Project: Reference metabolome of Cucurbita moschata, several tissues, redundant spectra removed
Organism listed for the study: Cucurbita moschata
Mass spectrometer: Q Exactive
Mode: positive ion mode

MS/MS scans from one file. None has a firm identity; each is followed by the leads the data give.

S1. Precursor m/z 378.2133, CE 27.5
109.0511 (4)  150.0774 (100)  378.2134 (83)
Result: Ion formula probably C18H28N5O4+. (p = 0.58).
Structure candidates for C18H27N5O4 [M+H]+, most likely first: 12% COC1C(O)C(CO)OC1(C1CCCCC1)n1cnc2c(N)nc(C)nc21; 88% none of these
Peak formulas, by exact mass: 378.2134 = C18H28N5O4+ precursor; 109.0511 = C4H5N4+

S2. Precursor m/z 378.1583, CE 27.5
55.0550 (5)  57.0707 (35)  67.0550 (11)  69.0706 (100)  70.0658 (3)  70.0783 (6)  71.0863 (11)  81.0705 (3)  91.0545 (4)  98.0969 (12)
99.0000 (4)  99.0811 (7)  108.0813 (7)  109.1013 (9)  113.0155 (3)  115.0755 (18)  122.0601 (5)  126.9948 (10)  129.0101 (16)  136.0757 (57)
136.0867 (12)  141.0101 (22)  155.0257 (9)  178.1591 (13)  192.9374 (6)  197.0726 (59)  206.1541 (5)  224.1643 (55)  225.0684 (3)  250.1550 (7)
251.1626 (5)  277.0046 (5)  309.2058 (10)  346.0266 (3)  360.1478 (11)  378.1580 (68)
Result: Neutral losses: H2O to 360.1478. Low-mass fragments fit 136.0757 C8H10NO+, 115.0755 C6H11O2+, 109.1013 C8H13+, 108.0813 C7H10N+, 99.0811 C6H11O+, 98.0969 C6H12N+. No formula scored well. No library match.

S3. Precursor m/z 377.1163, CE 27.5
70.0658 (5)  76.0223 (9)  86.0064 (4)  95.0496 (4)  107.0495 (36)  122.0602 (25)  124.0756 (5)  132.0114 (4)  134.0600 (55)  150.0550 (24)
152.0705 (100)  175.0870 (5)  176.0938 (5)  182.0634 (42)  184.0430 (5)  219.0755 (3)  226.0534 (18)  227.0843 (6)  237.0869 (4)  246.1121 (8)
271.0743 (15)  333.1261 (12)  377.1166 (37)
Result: Ion formula probably C18H21N2O5S+. (p = 0.81).
Peak formulas, by exact mass: 377.1166 = C18H21N2O5S+ precursor; 226.0534 = C10H12NO3S+; 184.0430 = C8H10NO2S+; 182.0634 = C9H12NOS+; 175.0870 = C10H11N2O+; 152.0705 = C8H10NO2+; 150.0550 = C8H8NO2+; 134.0600 = C8H8NO+; 132.0114 = C4H6NO2S+; 124.0756 = C7H10NO+; 122.0602 = C7H8NO+; 107.0495 = C7H7O+; 76.0223 = C2H6NS+; 70.0658 = C4H8N+

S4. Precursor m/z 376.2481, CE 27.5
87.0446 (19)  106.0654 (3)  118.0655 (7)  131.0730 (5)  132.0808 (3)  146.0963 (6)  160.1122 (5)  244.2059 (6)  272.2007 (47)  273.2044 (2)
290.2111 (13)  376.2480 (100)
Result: Ion formula probably C22H34NO4+. (p = 0.70).
Peak formulas, by exact mass: 376.2480 = C22H34NO4+ precursor; 272.2007 = C18H26NO+; 244.2059 = C17H26N+; 160.1122 = C11H14N+; 146.0963 = C10H12N+; 132.0808 = C9H10N+; 118.0655 = C8H8N+; 106.0654 = C7H8N+; 87.0446 = C4H7O2+

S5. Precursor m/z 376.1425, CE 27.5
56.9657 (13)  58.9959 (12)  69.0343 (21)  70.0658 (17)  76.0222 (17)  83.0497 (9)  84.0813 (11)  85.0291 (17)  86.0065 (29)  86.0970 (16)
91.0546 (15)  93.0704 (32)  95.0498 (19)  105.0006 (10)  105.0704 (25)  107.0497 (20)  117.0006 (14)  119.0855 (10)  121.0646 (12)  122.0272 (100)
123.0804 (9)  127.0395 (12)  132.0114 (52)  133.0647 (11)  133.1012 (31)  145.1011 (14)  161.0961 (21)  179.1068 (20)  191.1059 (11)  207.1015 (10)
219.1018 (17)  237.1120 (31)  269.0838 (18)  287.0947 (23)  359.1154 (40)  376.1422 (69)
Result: Ion formula probably C16H26NO7S+. (p = 0.66).
Peak formulas, by exact mass: 376.1422 = C16H26NO7S+ precursor; 287.0947 = C13H19O5S+ loss of C3H7NO2; 237.1120 = C13H17O4+; 219.1018 = C13H15O3+; 207.1015 = C12H15O3+; 179.1068 = C11H15O2+; 161.0961 = C11H13O+; 145.1011 = C11H13+; 133.1012 = C10H13+; 133.0647 = C9H9O+; 132.0114 = C4H6NO2S+; 127.0395 = C6H7O3+; 123.0804 = C8H11O+; 122.0272 = C3H8NO2S+; 121.0646 = C8H9O+; 119.0855 = C9H11+; 117.0006 = C4H5O2S+; 107.0497 = C7H7O+; 105.0704 = C8H9+; 105.0006 = C3H5O2S+; 95.0498 = C6H7O+; 93.0704 = C7H9+; 91.0546 = C7H7+; 86.0970 = C5H12N+; 86.0065 = C3H4NS+; 85.0291 = C4H5O2+; 84.0813 = C5H10N+; 83.0497 = C5H7O+; 76.0222 = C2H6NS+; 70.0658 = C4H8N+; 69.0343 = C4H5O+; 58.9959 = C2H3S+

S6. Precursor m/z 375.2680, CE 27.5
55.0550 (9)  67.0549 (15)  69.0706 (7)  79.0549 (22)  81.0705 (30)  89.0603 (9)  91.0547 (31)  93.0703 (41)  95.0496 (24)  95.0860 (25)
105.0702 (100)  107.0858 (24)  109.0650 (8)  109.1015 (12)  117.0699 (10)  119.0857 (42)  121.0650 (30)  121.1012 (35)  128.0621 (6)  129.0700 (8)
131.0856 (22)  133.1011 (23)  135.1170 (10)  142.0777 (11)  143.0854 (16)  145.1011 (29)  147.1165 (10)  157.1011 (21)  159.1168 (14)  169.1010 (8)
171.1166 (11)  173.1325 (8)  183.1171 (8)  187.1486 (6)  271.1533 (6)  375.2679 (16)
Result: Ion formula probably C27H35O+. (p = 0.74).
Structure candidates, most likely first: 13% 3-hydroxy-10'-apo-alpha-carotenal, CC(C=CC=O)=CC=CC=C(C)C=CC=C(C)C=CC1C(C)=CC(O)CC1(C)C as [M+H-H2O]+; 9% CC(C=CC=O)=CC=CC=C(C)C=CC=C(C)C=CC1C(C)=CC=CC1(C)C as [M+H]+ (in silico); 78% none of these
Peak formulas, by exact mass: 375.2679 = C27H35O+ precursor; 187.1486 = C14H19+; 183.1171 = C14H15+; 173.1325 = C13H17+; 171.1166 = C13H15+; 169.1010 = C13H13+; 159.1168 = C12H15+; 157.1011 = C12H13+; 147.1165 = C11H15+; 145.1011 = C11H13+; 143.0854 = C11H11+; 142.0777 = C11H10+•; 135.1170 = C10H15+; 133.1011 = C10H13+; 131.0856 = C10H11+; 129.0700 = C10H9+; 121.1012 = C9H13+; 121.0650 = C8H9O+; 119.0857 = C9H11+; 117.0699 = C9H9+; 109.1015 = C8H13+; 109.0650 = C7H9O+; 107.0858 = C8H11+; 105.0702 = C8H9+; 95.0860 = C7H11+; 95.0496 = C6H7O+; 93.0703 = C7H9+; 91.0547 = C7H7+; 81.0705 = C6H9+; 79.0549 = C6H7+; 69.0706 = C5H9+; 67.0549 = C5H7+; 55.0550 = C4H7+

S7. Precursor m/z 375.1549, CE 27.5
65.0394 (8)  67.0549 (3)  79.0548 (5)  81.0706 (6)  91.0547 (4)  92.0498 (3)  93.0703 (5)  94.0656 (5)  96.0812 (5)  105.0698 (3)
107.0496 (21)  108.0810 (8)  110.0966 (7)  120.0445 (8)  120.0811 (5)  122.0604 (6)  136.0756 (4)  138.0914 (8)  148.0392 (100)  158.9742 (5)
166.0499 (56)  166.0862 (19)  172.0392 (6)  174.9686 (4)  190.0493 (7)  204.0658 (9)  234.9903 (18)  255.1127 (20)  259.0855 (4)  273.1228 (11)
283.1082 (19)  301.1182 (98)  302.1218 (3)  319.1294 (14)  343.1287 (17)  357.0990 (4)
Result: Likely formula C19H22N2O6 ([M+H]+, ion C19H23N2O6+). (p = 0.82).
Peak formulas, by exact mass: 343.1287 = C18H19N2O5+ loss of CH4O; 319.1294 = C16H19N2O5+ loss of C3H4O; 301.1182 = C16H17N2O4+ loss of C3H6O2; 283.1082 = C16H15N2O3+ loss of C3H8O3; 255.1127 = C15H15N2O2+; 204.0658 = C11H10NO3+; 172.0392 = C10H6NO2+; 166.0862 = C9H12NO2+; 166.0499 = C8H8NO3+; 148.0392 = C8H6NO2+; 138.0914 = C8H12NO+; 122.0604 = C7H8NO+; 120.0811 = C8H10N+; 120.0445 = C7H6NO+; 110.0966 = C7H12N+; 108.0810 = C7H10N+; 107.0496 = C7H7O+; 96.0812 = C6H10N+; 94.0656 = C6H8N+; 93.0703 = C7H9+; 81.0706 = C6H9+; 79.0548 = C6H7+; 65.0394 = C5H5+

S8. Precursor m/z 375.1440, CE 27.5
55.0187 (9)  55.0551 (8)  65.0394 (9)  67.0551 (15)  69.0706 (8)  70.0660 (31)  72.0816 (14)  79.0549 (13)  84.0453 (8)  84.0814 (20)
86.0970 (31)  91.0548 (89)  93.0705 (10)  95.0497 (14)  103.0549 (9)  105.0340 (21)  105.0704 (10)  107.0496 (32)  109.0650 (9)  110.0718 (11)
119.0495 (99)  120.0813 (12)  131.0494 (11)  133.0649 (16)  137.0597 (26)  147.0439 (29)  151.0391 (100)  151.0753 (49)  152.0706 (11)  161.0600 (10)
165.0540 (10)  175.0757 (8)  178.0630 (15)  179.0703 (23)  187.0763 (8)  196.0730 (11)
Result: Low-mass fragments fit 152.0706 C8H10NO2+, 151.0391 C8H7O3+, 120.0813 C8H10N+, 110.0718 C5H8N3+, 109.0650 C7H9O+, 107.0496 C7H7O+, 105.0704 C8H9+, 103.0549 C8H7+, 95.0497 C6H7O+, 93.0705 C7H9+, 91.0548 C7H7+, 86.0970 C5H12N+, 84.0814 C5H10N+, 79.0549 C6H7+. No formula scored well. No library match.

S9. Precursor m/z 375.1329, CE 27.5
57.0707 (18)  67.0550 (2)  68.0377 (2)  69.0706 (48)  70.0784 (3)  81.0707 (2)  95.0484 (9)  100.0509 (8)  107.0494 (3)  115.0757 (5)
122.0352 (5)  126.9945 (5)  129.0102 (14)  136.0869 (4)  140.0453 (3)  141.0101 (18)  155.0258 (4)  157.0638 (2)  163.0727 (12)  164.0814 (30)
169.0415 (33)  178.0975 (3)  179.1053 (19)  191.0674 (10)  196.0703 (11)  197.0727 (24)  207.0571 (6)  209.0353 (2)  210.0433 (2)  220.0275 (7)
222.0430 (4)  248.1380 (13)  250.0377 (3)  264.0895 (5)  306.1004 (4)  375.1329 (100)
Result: Low-mass fragments fit 140.0453 C5H6N3O2+, 136.0869 C7H10N3+, 122.0352 C5H4N3O+, 115.0757 C6H11O2+, 107.0494 C7H7O+, 100.0509 C3H6N3O+. No formula scored well. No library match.

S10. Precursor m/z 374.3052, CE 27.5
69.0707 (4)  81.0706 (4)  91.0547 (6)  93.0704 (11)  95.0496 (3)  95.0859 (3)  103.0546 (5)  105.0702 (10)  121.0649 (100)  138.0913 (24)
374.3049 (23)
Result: Likely formula C24H39NO2 ([M+H]+, ion C24H40NO2+). Likely class: Phenols. (p = 0.94).
Peak formulas, by exact mass: 374.3049 = C24H40NO2+ precursor; 138.0913 = C8H12NO+; 121.0649 = C8H9O+; 105.0702 = C8H9+; 103.0546 = C8H7+; 93.0704 = C7H9+; 91.0547 = C7H7+

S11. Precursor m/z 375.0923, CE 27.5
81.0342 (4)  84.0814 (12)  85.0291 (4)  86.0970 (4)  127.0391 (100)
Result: Low-mass fragments fit 127.0391 C6H7O3+, 84.0814 C5H10N+. No formula scored well. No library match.

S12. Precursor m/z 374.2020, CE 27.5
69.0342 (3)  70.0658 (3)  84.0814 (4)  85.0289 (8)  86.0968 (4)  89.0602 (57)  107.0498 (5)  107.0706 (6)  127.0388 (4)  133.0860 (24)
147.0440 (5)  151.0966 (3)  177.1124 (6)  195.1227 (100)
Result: [M+NH4]+ of C14H28O10; a weak lead is OCCOCCOCCOCCOC1OC(CO)C(O)C(O)C1O or something close to it. Likely class: Organooxygen compounds. (p = 0.67).
Structure candidates for C14H28O10 [M+NH4]+, most likely first: 67% OCCOCCOCCOCCOC1OC(CO)C(O)C(O)C1O; 33% none of these
Peak formulas, by exact mass: 195.1227 = C8H19O5+; 177.1124 = C8H17O4+; 147.0440 = C9H7O2+; 133.0860 = C6H13O3+; 107.0706 = C4H11O3+; 107.0498 = C7H7O+; 89.0602 = C4H9O2+; 85.0289 = C4H5O2+

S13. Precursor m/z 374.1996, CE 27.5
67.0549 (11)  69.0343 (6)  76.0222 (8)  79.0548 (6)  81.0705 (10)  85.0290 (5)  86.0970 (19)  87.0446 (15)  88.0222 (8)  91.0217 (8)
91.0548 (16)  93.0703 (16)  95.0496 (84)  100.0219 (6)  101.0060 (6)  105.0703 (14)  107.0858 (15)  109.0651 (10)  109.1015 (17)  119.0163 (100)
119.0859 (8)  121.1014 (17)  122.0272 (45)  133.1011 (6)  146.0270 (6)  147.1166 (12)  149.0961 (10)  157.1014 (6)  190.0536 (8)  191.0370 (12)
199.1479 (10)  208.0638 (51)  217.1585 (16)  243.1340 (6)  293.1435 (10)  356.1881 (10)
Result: Ion formula probably C18H32NO5S+. (p = 0.82).
Peak formulas, by exact mass: 293.1435 = C13H25O5S+ loss of C5H7N; 217.1585 = C15H21O+; 208.0638 = C7H14NO4S+; 199.1479 = C15H19+; 190.0536 = C7H12NO3S+; 157.1014 = C12H13+; 149.0961 = C10H13O+; 147.1166 = C11H15+; 146.0270 = C5H8NO2S+; 133.1011 = C10H13+; 122.0272 = C3H8NO2S+; 121.1014 = C9H13+; 119.0859 = C9H11+; 119.0163 = C4H7O2S+; 109.1015 = C8H13+; 109.0651 = C7H9O+; 107.0858 = C8H11+; 105.0703 = C8H9+; 101.0060 = C4H5OS+; 100.0219 = C4H6NS+; 95.0496 = C6H7O+; 93.0703 = C7H9+; 91.0548 = C7H7+; 91.0217 = C3H7OS+; 88.0222 = C3H6NS+; 87.0446 = C4H7O2+; 86.0970 = C5H12N+; 85.0290 = C4H5O2+; 81.0705 = C6H9+; 79.0548 = C6H7+; 76.0222 = C2H6NS+; 69.0343 = C4H5O+; 67.0549 = C5H7+

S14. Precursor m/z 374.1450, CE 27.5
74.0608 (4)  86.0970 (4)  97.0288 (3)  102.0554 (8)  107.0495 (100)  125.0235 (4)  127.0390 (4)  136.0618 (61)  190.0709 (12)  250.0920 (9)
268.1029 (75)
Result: Likely formula C17H19N5O5 ([M+H]+, ion C17H20N5O5+). Likely class: Purine nucleosides. (p = 0.80).
Structure candidates for C17H19N5O5 [M+H]+, most likely first: 30% N6-(4-Hydroxybenzyl)-adenosine, OCC1OC(n2cnc3c(NCc4ccc(O)cc4)ncnc32)C(O)C1O; 70% none of these
Peak formulas, by exact mass: 190.0709 = C7H12NO5+; 107.0495 = C7H7O+; 102.0554 = C4H8NO2+; 86.0970 = C5H12N+; 74.0608 = C3H8NO+

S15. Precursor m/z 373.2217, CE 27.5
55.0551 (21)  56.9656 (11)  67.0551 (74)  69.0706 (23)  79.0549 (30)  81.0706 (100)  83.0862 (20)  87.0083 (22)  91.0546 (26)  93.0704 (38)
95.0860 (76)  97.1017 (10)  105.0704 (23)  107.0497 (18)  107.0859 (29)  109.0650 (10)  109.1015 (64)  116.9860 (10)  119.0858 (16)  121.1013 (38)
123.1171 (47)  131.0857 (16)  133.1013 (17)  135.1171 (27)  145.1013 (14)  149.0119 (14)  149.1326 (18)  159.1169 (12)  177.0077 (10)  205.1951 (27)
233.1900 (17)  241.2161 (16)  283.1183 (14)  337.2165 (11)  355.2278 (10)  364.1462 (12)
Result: Likely formula C19H32O7 ([M+H]+, ion C19H33O7+). (p = 0.83).
Peak formulas, by exact mass: 241.2161 = C15H29O2+; 233.1900 = C16H25O+; 205.1951 = C15H25+; 159.1169 = C12H15+; 149.1326 = C11H17+; 145.1013 = C11H13+; 135.1171 = C10H15+; 133.1013 = C10H13+; 131.0857 = C10H11+; 123.1171 = C9H15+; 121.1013 = C9H13+; 119.0858 = C9H11+; 109.1015 = C8H13+; 109.0650 = C7H9O+; 107.0859 = C8H11+; 107.0497 = C7H7O+; 105.0704 = C8H9+; 97.1017 = C7H13+; 95.0860 = C7H11+; 93.0704 = C7H9+; 91.0546 = C7H7+; 87.0083 = C3H3O3+; 83.0862 = C6H11+; 81.0706 = C6H9+; 79.0549 = C6H7+; 69.0706 = C5H9+; 67.0551 = C5H7+; 55.0551 = C4H7+

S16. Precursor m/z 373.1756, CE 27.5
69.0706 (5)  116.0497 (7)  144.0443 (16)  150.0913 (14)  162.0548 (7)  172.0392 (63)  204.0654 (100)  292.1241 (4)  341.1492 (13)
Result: Ion formula probably C20H25N2O5+. (p = 0.78).
Peak formulas, by exact mass: 204.0654 = C11H10NO3+; 172.0392 = C10H6NO2+; 162.0548 = C9H8NO2+; 150.0913 = C9H12NO+; 144.0443 = C9H6NO+; 116.0497 = C8H6N+; 69.0706 = C5H9+
